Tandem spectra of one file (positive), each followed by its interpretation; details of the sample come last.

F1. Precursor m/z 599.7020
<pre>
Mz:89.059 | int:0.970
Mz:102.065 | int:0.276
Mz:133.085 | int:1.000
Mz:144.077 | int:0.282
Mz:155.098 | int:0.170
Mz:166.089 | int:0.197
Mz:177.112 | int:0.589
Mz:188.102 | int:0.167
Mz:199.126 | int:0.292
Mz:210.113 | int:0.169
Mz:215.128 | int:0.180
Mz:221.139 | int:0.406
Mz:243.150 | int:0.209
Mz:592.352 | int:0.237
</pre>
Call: Low-mass fragments fit 102.065 C3H8N3O+, 89.059 C4H9O2+. Elutes at 234 s.

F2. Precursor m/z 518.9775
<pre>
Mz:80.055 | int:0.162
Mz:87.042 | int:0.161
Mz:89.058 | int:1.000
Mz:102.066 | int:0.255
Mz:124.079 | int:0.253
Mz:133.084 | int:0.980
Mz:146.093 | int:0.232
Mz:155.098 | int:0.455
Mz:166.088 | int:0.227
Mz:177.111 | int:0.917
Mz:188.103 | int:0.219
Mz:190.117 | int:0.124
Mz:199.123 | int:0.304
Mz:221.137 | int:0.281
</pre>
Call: Low-mass fragments fit 102.066 C3H8N3O+. Elutes at 227 s.

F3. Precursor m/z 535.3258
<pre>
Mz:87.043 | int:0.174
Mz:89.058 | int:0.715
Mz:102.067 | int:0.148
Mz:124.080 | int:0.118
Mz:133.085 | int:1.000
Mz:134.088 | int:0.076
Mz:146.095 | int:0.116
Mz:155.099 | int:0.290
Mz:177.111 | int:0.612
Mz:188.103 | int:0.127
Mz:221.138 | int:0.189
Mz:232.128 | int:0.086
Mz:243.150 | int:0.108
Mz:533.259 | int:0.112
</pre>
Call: Low-mass fragments fit 89.058 C4H9O2+, 87.043 C4H7O2+. Elutes at 228 s.

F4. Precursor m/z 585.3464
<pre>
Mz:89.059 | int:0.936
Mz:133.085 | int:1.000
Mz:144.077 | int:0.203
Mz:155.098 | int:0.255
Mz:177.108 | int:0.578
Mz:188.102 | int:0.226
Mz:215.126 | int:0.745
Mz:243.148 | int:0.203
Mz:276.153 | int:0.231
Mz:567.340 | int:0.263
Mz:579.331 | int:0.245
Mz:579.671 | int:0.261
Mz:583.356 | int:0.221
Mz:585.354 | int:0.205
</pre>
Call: Ion formula probably C27H53O13+. This scan alone may not settle the call. Elutes at 231 s.

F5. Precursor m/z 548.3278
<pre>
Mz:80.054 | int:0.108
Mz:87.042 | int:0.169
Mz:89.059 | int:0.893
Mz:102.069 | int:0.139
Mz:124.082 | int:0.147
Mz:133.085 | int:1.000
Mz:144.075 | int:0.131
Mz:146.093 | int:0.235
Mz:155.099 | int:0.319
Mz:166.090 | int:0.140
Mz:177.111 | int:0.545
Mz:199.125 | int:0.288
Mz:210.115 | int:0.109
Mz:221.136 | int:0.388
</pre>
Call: Tentatively O=C(O)CCOCCOCCOCCOCCOCCOCCOCCOCCOCCOCCO (C23H46O13, [M+NH4]+). This scan alone may not settle the call. Estimated probability 0.51. Elutes at 229 s.
Peaks:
  89.059 C4H9O2+
  133.085 C6H13O3+
Chance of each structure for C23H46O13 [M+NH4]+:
  O=C(O)CCOCCOCCOCCOCCOCCOCCOCCOCCOCCOCCO 0.51
  other 0.49

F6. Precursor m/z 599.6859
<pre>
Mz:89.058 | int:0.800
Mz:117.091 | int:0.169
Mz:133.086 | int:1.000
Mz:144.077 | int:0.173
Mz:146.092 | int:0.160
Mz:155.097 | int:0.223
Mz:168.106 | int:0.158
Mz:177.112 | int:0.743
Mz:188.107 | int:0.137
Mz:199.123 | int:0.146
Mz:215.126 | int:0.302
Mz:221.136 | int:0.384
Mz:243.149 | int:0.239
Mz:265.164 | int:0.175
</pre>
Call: Low-mass fragments fit 146.092 C5H12N3O2+, 117.091 C6H13O2+. Elutes at 233 s.

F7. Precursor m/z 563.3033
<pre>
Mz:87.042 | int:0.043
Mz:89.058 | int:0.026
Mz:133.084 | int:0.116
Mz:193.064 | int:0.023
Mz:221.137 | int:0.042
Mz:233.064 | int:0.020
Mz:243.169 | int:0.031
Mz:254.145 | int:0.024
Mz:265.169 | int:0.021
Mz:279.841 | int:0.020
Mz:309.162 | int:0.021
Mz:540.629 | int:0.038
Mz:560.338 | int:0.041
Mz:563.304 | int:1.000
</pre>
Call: Ion formula probably C27H47O12+. This scan alone may not settle the call. Elutes at 229 s.

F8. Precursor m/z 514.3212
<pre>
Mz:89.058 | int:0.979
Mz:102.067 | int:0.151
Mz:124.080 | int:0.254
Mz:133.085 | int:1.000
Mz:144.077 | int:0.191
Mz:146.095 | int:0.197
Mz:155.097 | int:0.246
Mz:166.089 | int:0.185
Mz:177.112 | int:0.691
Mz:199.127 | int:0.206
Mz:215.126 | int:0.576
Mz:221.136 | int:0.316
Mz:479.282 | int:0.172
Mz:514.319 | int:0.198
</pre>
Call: Ion C23H48NO11+, likely [M+NH4]+ of C23H44O11; structure open. Estimated probability 0.90. Elutes at 226 s.
Peaks:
  133.085 C6H13O3+
  221.136 C10H21O5+
  479.282 C23H43O10+ (H2O + NH3 lost)
  514.319 C23H48NO11+ (precursor)
Chance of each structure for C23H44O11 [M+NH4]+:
  O=C(O)CCCCCCCC(=O)OCCOCCOCCOCCOCCOCCOCCO (in silico) 0.18
  other 0.82

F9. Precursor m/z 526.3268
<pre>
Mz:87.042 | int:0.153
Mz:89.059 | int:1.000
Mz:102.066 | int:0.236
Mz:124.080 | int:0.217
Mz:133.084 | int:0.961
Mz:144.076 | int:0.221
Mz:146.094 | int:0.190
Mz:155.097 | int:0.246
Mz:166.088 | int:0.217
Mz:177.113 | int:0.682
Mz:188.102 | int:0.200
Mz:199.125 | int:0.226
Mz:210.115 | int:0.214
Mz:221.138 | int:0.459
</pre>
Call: Low-mass fragments fit 144.076 C5H10N3O2+, 89.059 C4H9O2+. Elutes at 227 s.

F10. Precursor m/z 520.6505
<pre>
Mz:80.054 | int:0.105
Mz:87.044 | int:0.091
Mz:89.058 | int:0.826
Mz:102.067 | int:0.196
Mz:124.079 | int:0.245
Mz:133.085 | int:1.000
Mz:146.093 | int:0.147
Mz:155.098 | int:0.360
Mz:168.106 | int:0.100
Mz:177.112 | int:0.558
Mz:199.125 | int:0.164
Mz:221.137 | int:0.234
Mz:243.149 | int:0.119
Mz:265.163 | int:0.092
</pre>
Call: Low-mass fragments fit 89.058 C4H9O2+, 87.044 C4H7O2+. Elutes at 227 s.

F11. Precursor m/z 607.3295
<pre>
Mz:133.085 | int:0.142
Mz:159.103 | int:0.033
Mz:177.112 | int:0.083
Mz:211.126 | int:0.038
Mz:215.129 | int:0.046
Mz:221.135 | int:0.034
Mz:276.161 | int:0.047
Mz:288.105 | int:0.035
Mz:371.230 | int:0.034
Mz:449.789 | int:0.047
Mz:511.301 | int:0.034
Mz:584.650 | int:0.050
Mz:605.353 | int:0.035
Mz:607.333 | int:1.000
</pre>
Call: Ion formula probably C29H51O13+. This scan alone may not settle the call. Elutes at 232 s.

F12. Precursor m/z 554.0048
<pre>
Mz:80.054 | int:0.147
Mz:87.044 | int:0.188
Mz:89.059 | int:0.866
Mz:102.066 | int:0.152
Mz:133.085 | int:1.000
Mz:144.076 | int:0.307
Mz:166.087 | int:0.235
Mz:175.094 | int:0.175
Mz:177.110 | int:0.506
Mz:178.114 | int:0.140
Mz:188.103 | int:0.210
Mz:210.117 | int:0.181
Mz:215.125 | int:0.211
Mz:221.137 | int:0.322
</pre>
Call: Low-mass fragments fit 144.076 C5H10N3O2+, 89.059 C4H9O2+, 87.044 C4H7O2+. Elutes at 229 s.

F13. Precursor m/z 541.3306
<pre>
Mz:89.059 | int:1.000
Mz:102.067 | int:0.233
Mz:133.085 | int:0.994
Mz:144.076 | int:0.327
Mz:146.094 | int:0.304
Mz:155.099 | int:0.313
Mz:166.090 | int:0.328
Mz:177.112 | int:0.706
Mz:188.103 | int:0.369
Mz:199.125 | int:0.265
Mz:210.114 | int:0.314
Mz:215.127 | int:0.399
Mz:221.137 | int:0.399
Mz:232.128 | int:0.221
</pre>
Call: Ion formula probably C27H50NaO9+. This spectrum alone may not be enough to confirm it. Estimated probability 0.61. Elutes at 228 s.
Peaks:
  89.059 C4H9O2+
  133.085 C6H13O3+
  215.127 C11H19O4+
  221.137 C10H21O5+
Chance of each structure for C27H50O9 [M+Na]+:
  CCCCCCCCC(CC(=O)O)OC(=O)CC(CCCCCCC)OC1OC(C)C(O)C(O)C1O (in silico) 0.08
  CCCCCCCC(CC(=O)OC)OC(=O)CC(CCCCCCC)OC1OC(C)C(O)C(O)C1O (in silico) 0.03
  other 0.89

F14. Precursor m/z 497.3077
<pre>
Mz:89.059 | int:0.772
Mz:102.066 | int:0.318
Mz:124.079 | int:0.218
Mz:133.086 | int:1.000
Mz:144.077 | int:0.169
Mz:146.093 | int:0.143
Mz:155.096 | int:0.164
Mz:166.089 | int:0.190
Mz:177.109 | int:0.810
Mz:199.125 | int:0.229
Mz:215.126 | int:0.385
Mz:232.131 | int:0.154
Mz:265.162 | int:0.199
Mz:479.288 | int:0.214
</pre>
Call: Ion formula probably C27H45O8+. This scan alone may not settle the call. Estimated probability 0.65. Elutes at 226 s.
Peaks:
  215.126 C11H19O4+

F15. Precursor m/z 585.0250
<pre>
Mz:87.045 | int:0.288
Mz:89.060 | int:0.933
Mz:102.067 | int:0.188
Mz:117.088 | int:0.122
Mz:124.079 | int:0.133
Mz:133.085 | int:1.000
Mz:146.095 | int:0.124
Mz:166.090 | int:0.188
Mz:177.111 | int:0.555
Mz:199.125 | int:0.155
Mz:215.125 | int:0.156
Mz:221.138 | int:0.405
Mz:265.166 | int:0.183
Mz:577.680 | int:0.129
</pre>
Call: Low-mass fragments fit 89.060 C4H9O2+. Elutes at 233 s.

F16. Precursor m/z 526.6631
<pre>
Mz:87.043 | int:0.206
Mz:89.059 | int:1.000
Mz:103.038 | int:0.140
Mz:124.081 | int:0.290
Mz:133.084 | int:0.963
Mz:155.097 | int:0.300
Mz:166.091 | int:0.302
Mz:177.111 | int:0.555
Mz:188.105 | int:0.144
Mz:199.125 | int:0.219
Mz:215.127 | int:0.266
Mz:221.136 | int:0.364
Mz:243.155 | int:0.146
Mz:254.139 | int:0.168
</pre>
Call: Low-mass fragments fit 103.038 C4H7O3+, 89.059 C4H9O2+. Elutes at 229 s.

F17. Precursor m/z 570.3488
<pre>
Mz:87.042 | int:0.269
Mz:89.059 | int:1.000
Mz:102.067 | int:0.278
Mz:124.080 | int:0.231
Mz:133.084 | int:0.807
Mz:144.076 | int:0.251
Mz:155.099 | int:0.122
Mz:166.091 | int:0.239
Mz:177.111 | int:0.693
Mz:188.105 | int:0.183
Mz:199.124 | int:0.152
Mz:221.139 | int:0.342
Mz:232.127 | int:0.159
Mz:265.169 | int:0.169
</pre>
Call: Ion formula probably C26H52NO12+. This scan alone may not settle the call. Elutes at 231 s.

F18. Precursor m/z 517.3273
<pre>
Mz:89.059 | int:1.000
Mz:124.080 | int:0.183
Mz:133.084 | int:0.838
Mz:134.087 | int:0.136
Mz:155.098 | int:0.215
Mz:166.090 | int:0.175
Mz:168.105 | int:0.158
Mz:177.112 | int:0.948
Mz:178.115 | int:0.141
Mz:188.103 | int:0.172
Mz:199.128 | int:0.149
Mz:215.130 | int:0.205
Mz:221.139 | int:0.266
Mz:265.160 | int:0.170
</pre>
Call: Ion formula probably C27H50O7P+. This scan alone may not settle the call. Estimated probability 0.75. Elutes at 227 s.
Peaks:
  265.160 C19H21O+

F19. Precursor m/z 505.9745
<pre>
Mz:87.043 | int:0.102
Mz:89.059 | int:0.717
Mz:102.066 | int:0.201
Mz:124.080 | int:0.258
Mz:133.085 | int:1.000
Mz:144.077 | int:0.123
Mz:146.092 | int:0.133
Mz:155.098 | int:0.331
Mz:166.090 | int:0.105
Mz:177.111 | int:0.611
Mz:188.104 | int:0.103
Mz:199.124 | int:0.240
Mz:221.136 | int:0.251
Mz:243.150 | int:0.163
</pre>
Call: Low-mass fragments fit 89.059 C4H9O2+, 87.043 C4H7O2+. Elutes at 226 s.

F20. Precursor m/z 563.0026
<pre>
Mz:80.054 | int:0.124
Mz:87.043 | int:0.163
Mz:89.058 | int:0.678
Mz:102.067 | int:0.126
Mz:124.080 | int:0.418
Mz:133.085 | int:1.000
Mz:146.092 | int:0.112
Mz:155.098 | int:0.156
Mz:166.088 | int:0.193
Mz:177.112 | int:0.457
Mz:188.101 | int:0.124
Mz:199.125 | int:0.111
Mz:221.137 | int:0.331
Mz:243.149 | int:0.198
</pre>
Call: Low-mass fragments fit 146.092 C5H12N3O2+, 87.043 C4H7O2+. Elutes at 230 s.

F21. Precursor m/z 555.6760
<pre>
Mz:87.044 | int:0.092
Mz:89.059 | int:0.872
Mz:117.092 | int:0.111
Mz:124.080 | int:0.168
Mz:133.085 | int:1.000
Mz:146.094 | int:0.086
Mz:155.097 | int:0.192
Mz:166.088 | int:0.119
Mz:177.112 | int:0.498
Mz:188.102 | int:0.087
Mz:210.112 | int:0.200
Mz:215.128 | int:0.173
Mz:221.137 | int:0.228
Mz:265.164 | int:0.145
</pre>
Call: Low-mass fragments fit 89.059 C4H9O2+, 87.044 C4H7O2+. Elutes at 230 s.

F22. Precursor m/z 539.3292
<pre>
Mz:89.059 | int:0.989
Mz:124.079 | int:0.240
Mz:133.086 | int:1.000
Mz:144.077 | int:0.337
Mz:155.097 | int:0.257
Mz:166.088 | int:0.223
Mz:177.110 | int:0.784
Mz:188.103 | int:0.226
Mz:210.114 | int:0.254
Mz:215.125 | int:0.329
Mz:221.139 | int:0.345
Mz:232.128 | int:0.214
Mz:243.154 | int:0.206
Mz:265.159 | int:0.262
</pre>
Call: Low-mass fragments fit 89.059 C4H9O2+. Elutes at 228 s.

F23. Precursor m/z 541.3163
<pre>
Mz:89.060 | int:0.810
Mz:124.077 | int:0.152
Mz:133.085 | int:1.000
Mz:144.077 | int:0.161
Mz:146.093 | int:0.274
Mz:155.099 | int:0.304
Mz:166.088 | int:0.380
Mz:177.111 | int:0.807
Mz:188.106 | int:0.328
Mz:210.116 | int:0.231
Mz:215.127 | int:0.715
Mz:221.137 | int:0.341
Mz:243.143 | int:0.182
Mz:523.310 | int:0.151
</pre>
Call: Low-mass fragments fit 89.060 C4H9O2+. Elutes at 228 s.

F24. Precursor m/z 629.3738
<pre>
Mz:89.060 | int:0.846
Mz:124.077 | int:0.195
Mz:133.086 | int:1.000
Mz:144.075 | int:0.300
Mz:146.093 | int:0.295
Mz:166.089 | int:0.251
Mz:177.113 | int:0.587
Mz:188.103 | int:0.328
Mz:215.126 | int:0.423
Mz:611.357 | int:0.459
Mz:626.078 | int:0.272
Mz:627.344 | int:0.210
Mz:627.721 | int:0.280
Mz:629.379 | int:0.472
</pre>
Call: Ion C29H57O14+, likely [M+H]+ of C29H56O14; structure open. Elutes at 235 s.

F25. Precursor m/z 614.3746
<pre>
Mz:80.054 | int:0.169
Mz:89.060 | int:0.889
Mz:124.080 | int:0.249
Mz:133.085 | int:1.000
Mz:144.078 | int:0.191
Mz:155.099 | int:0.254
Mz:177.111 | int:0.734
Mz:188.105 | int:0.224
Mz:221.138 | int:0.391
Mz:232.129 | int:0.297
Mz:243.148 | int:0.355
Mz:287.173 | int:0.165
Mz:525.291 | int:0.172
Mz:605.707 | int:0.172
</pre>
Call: Ion formula probably C28H56NO13+. This scan alone may not settle the call. Elutes at 235 s.

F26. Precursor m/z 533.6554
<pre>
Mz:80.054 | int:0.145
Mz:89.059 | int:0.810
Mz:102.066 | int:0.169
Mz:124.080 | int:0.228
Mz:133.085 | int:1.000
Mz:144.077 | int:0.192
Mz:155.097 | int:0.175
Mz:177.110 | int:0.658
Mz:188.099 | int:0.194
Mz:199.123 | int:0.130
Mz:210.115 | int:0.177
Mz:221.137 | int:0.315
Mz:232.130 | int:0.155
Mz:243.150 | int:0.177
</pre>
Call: Low-mass fragments fit 89.059 C4H9O2+. Elutes at 228 s.

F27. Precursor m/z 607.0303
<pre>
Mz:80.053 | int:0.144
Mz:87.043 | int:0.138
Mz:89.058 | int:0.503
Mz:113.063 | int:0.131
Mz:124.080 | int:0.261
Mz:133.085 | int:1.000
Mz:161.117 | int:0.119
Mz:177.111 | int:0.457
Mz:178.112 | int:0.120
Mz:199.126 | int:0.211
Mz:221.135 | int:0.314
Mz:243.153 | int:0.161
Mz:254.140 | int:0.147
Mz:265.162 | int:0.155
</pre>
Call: Low-mass fragments fit 87.043 C4H7O2+. Elutes at 234 s.

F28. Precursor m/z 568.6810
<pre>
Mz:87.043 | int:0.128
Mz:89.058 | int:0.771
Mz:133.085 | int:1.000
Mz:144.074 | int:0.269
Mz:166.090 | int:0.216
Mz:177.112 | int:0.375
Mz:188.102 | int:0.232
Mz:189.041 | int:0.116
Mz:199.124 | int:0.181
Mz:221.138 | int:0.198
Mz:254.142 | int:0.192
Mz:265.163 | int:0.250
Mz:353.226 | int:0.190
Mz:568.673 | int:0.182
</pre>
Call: Low-mass fragments fit 87.043 C4H7O2+. Elutes at 230 s.

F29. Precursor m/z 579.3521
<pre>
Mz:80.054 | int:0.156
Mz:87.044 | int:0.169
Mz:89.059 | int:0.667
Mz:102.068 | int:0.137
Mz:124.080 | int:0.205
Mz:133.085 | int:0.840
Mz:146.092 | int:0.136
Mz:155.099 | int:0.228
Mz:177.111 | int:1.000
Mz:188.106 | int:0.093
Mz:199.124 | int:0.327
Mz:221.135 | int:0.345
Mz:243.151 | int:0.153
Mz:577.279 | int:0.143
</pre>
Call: Ion formula probably C32H51O9+. This scan alone may not settle the call. Estimated probability 0.86. Elutes at 233 s.
Peaks:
  87.044 C4H7O2+

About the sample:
Source: Homo sapiens
Mass spectrometer: maXis
Study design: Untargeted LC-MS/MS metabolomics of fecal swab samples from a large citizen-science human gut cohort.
Material: feces
Extract: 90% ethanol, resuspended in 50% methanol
Study: AmericanGut3K dataset
